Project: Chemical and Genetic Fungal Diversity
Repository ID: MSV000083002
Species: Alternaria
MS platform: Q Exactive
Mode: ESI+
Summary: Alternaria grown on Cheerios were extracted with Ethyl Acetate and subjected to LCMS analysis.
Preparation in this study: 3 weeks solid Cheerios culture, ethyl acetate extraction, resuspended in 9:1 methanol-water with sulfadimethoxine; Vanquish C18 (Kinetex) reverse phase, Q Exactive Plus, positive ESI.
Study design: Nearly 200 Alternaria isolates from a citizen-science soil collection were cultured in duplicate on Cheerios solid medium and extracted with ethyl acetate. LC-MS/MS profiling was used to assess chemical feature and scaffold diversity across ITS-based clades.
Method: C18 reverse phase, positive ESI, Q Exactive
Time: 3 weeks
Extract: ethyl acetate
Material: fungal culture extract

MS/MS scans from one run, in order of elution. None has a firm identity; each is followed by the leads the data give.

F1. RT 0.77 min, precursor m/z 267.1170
205.0804:100[C6H10N6NaO+ (C2H6O2 lost)] 237.1065:18[C7H14N6NaO2+ (CH2O lost)] 220.0487:14 202.0382:10 175.0699:7 173.0543:5 267.1170:4[C8H16N6NaO3+ precursor] 136.0616:4 206.0835:3
Assignment: Likely formula C8H16N6O3 ([M+Na]+, ion C8H16N6NaO3+).
Possible structures for C8H16N6O3 [M+Na]+ (probability): 0.47 COCN(COC)c1nc(N)nc(NCO)n1; 0.10 COCNc1nc(NCO)nc(NCOC)n1; 0.05 COCNc1nc(N)nc(N(CO)COC)n1; 0.38 none of these

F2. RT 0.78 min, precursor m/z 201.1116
155.0812:100 165.0907:84[C10H13O2+ (2 H2O lost)] 183.0759:66 201.1110:60[C10H17O4+ precursor] 183.1010:56[C10H15O3+ (H2O lost)] 79.0541:44[C6H7+] 93.0697:33[C7H9+] 147.0802:31[C10H11O+ (3 H2O lost)] 137.0958:30[C9H13O+ (CH2O2 + H2O lost)] 121.1010:30 119.0853:25[C9H11+ (CH6O4 lost)] 139.0863:22 140.0702:21 109.1010:17[C8H13+ (C2H4O4 lost)]
Assignment: Likely formula C10H16O4 ([M+H]+, ion C10H17O4+).

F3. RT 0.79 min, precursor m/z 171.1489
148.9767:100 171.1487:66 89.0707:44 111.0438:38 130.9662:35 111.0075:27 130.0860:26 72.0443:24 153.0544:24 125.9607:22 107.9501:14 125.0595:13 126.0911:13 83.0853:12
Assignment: Tentative composition C9H19N2O+. A better scan would help confirm this. Some main peaks are unassigned, so the spectrum may be mixed.

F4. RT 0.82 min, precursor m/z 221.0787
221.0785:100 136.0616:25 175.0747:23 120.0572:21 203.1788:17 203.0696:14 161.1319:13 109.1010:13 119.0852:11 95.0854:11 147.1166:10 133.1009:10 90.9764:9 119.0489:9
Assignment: Tentative composition C10H14NaO4+.

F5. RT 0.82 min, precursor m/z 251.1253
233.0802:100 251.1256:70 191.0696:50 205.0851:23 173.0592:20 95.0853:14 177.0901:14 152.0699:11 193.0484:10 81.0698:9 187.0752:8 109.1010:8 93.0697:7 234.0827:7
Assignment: The ion is C12H20NaO4+. This ion alone may not settle the call.

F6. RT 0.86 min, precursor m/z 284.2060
239.1483:100[C10H23O6+ (C2H7N lost)] 89.0595:85[C4H9O2+] 133.0856:75[C6H13O3+] 69.0698:65[C5H9+] 57.0701:62[C4H9+] 83.0854:56[C6H11+] 71.0854:55[C5H11+] 95.0853:48[C7H11+] 81.0697:44[C6H9+] 97.1010:43[C7H13+] 85.1009:33[C6H13+] 135.1165:33[C10H15+] 109.1009:30[C8H13+] 121.1009:28
Assignment: Likely formula C12H26O6 ([M+NH4]+, ion C12H30NO6+).
Possible structures for C12H26O6 [M+NH4]+ (probability): 0.11 3,6,9,12,15-Pentaoxaheptadecan-1-ol, CCOCCOCCOCCOCCOCCO; 0.89 none of these

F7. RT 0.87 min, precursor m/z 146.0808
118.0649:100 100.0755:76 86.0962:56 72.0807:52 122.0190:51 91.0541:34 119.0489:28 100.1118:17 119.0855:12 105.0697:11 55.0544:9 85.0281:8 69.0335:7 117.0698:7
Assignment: Likely formula C6H11NO3 ([M+H]+, ion C6H12NO3+).

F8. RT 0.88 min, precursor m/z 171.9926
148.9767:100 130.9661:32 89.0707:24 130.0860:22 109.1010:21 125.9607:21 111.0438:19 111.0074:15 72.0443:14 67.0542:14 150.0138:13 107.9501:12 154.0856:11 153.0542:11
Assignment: Probably not a sample metabolite as such: iron adduct ion, FeC4H8N2O2+.

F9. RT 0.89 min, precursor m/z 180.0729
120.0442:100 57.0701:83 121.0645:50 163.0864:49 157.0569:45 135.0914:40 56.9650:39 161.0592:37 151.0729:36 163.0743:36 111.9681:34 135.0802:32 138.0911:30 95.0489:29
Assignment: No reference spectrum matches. Formula: undetermined. Small ions: 135.0914 C8H11N2+, 57.0701 C4H9+.

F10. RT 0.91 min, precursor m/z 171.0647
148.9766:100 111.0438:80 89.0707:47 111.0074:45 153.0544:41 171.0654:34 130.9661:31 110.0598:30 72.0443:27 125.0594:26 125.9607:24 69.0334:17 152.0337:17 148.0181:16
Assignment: Likely formula C8H10O4 ([M+H]+, ion C8H11O4+).

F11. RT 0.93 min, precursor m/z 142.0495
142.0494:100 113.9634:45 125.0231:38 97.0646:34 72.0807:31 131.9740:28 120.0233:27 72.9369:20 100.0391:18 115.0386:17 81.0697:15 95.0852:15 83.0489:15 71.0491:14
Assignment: The ion is C6H8NO3+. A better scan would help confirm this.

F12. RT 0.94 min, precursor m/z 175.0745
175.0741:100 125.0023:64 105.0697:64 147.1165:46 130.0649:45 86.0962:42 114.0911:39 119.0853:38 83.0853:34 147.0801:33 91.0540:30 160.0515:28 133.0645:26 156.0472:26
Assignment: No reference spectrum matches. Formula: undetermined. Mass differences fit CO to 147.0801, C2H2O to 133.0645. Small ions: 130.0649 C9H8N+, 119.0853 C9H11+, 114.0911 C6H12NO+, 105.0697 C8H9+, 91.0540 C7H7+, 86.0962 C5H12N+, 83.0853 C6H11+. Possible markers: 130.0649 (indole methylene), 91.0540 (benzyl or tropylium), 86.0962 (leucine or isoleucine immonium).

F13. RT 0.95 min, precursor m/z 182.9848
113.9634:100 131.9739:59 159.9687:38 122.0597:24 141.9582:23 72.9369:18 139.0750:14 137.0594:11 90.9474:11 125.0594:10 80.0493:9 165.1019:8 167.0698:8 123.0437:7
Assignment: Probably not a sample metabolite as such: iron adduct ion, FeC5H7N2O2+. A better scan would help confirm this.

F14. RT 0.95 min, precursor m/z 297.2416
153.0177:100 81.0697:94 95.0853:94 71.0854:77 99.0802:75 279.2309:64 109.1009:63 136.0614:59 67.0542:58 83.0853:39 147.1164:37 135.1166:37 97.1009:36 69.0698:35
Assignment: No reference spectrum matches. Formula: undetermined. Mass differences fit H2O to 279.2309. Small ions: 135.1166 C10H15+, 109.1009 C8H13+, 99.0802 C6H11O+, 97.1009 C7H13+, 95.0853 C7H11+, 83.0853 C6H11+, 81.0697 C6H9+, 71.0854 C5H11+, 69.0698 C5H9+, 67.0542 C5H7+.

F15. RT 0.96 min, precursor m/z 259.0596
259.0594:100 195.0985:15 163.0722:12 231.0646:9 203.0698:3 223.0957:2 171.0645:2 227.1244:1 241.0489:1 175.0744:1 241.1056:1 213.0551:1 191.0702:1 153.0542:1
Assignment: The ion is C14H11O5+. A better scan would help confirm this.

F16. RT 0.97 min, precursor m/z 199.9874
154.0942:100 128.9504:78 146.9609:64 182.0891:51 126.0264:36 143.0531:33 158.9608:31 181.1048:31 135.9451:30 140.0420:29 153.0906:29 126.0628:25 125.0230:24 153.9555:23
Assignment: Probably not a sample metabolite as such: iron adduct ion, FeC5H8N2O3+. A better scan would help confirm this.

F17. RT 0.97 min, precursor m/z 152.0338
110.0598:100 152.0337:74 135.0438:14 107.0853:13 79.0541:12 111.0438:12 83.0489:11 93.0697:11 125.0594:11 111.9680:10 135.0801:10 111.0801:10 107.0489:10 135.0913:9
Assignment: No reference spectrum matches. Formula: undetermined.

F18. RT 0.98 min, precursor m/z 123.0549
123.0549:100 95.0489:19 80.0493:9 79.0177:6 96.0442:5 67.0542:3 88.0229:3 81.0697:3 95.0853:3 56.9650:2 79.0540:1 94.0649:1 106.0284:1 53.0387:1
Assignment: The ion is C6H7N2O+.

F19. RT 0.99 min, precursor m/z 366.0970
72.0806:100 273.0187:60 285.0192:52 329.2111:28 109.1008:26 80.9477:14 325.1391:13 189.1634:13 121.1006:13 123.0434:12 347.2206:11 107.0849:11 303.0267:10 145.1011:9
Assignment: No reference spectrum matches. Ranked ion formulas (unconfirmed): C15H21NNaO6S+, score 0.12. Small ions: 145.1011 C11H13+, 123.0434 C7H7O2+, 109.1008 C8H13+, 107.0849 C8H11+, 72.0806 C4H10N+.

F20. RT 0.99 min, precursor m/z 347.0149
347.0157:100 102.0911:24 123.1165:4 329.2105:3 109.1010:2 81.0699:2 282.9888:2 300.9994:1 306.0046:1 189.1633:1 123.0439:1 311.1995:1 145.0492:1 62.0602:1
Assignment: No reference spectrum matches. Formula: undetermined. Small ions: 145.0492 C6H9O4+, 123.1165 C9H15+, 123.0439 C7H7O2+, 109.1010 C8H13+, 102.0911 C5H12NO+, 81.0699 C6H9+, 62.0602 C2H8NO+.

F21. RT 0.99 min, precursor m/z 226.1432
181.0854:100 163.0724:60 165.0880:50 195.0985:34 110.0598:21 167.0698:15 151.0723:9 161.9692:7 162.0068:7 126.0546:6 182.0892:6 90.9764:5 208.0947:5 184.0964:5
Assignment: Tentative composition C12H20NO3+.

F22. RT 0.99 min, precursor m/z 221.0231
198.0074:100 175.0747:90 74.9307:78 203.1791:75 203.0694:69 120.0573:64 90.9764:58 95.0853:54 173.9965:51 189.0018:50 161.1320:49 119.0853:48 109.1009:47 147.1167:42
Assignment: Probably not a sample metabolite as such: calcium adduct ion, CaC5H12N3O2Cl+.

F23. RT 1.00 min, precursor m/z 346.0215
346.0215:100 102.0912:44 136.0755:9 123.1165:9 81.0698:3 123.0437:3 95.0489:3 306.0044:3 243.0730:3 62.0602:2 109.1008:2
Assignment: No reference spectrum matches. Formula: undetermined. Small ions: 136.0755 C8H10NO+, 123.1165 C9H15+, 123.0437 C7H7O2+, 102.0912 C5H12NO+, 95.0489 C6H7O+, 81.0698 C6H9+, 62.0602 C2H8NO+. Possible markers: 136.0755 (tyrosine immonium).

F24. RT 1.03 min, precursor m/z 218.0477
132.0475:100[C5H10NOS+ (C3H2O3 lost)] 176.9714:79 137.0594:70[C8H9O2+ (H3NO2S lost)] 104.0526:60[C4H10NS+] 156.0651:57[C7H10NO3+ (CH2OS lost)] 190.0527:47[C7H12NO3S+ (CO lost)] 194.9820:46 87.0261:39[C4H7S+] 200.0372:36[C8H10NO3S+ (H2O lost)] 183.0648:28 104.0340:28[C3H6NO3+] 218.0478:26[C8H12NO4S+ precursor] 70.0650:25[C4H8N+] 191.0698:22
Assignment: Tentative composition C8H12NO4S+.

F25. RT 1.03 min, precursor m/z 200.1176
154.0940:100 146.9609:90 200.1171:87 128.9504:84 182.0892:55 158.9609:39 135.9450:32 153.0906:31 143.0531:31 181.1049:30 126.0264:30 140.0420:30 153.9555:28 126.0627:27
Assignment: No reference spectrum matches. Formula: undetermined.

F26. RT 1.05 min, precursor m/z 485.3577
102.0912:100[C5H12NO+] 184.1693:44[C11H22NO+] 485.3572:21[C26H49N2O6+ precursor] 202.1072:12[C9H16NO4+] 84.0807:11[C5H10N+] 302.1952:10[C15H28NO5+] 128.1067:8[C7H14NO+] 123.1168:8[C9H15+] 385.2688:4
Assignment: [M+H]+ of C26H48N2O6; a weak lead is CC1(C)CC(OC(=O)CCC(=O)OC2CC(C)(C)N(CCO)C(C)(C)C2)CC(C)(C)N1CCO or something close to it. Likely class: Piperidines.
Possible structures for C26H48N2O6 [M+H]+ (probability): 0.40 CC1(C)CC(OC(=O)CCC(=O)OC2CC(C)(C)N(CCO)C(C)(C)C2)CC(C)(C)N1CCO; 0.03 CCON1C(C)(C)CC(OC(=O)CCC(=O)OC2CC(C)(C)N(OCC)C(C)(C)C2)CC1(C)C; 0.03 CC1(C)CC(O)CC(C)(C)N1CCOC(=O)CCC(=O)OC1CC(C)(C)N(CCO)C(C)(C)C1 (in silico); 0.03 CC(O)N1C(C)(C)CC(OC(=O)CCC(=O)OC2CC(C)(C)N(C(C)O)C(C)(C)C2)CC1(C)C; 0.51 none of these

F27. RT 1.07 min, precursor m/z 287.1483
113.0595:100[C6H9O2+] 165.0542:23 158.0598:20 130.0649:18 175.0864:17 206.0366:10 208.0334:9 143.0729:8 260.0045:8 69.0334:7[C4H5O+] 185.0707:6 174.0777:5 131.0490:4[C9H7O+] 231.1013:4
Assignment: [M+H]+ of C14H22O6; best candidate, uncertain: C=C(C)C(=O)OCCOCCOCCOC(=O)C(=C)C.
Possible structures for C14H22O6 [M+H]+ (probability): 0.69 C=C(C)C(=O)OCCOCCOCCOC(=O)C(=C)C; 0.31 none of these

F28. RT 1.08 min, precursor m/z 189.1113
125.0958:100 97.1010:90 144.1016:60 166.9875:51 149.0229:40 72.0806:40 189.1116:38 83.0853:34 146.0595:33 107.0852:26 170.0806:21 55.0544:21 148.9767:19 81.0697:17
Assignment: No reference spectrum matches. Formula: undetermined. Mass differences fit CH2O2 + H2O to 125.0958. Small ions: 144.1016 C7H14NO2+, 125.0958 C8H13O+, 97.1010 C7H13+, 83.0853 C6H11+, 81.0697 C6H9+, 72.0806 C4H10N+, 55.0544 C4H7+.

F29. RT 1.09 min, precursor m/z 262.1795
262.1796:100[C16H24NO2+ precursor] 124.0391:11[C6H6NO2+] 130.0860:8[C6H12NO2+] 216.0177:7 240.0173:7 81.0698:5[C6H9+] 138.0547:5[C7H8NO2+] 95.0854:4[C7H11+] 219.0647:4 166.0856:4[C9H12NO2+ (C7H12 lost)] 192.1013:4[C11H14NO2+ (C5H10 lost)] 245.2261:4 245.0907:3 216.1227:3
Assignment: Tentative composition C16H24NO2+. A better scan would help confirm this.
